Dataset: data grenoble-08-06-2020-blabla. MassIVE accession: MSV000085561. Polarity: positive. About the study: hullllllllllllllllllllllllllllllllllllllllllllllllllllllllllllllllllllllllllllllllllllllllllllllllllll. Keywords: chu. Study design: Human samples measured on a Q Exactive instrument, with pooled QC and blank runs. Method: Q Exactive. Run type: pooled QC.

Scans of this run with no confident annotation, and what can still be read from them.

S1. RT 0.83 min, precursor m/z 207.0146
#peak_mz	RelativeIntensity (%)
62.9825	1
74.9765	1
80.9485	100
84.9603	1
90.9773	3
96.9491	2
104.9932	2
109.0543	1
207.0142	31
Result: Best ion formula, uncertain: C5H9KN2NaO3+. This ion alone may not settle the call. Much of the strong signal is not assigned to this ion.

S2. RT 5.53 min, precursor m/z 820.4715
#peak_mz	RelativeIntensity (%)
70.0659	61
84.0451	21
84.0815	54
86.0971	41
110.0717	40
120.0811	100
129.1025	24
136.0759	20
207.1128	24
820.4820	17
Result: Fragments with one fitting formula: 136.0759 C8H10NO+, 129.1025 C6H13N2O+, 120.0811 C8H10N+, 110.0717 C5H8N3+, 86.0971 C5H12N+, 84.0815 C5H10N+, 84.0451 C4H6NO+, 70.0659 C4H8N+.

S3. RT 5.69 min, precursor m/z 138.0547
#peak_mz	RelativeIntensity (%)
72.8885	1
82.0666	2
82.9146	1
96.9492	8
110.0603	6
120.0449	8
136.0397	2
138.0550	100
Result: Best ion formula, uncertain: C7H8NO2+.

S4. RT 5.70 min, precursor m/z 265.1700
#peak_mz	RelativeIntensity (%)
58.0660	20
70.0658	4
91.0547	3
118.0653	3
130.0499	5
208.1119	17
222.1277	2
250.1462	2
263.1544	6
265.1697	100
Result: C18H21N2+; most likely C18H20N2 as [M+H]+. No structure assigned.

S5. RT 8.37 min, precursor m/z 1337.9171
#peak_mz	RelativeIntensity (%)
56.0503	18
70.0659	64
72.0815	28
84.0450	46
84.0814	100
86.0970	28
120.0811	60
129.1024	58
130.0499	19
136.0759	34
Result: Fragments with one fitting formula: 136.0759 C8H10NO+, 129.1024 C6H13N2O+, 120.0811 C8H10N+, 86.0970 C5H12N+, 84.0814 C5H10N+, 84.0450 C4H6NO+, 72.0815 C4H10N+, 70.0659 C4H8N+.
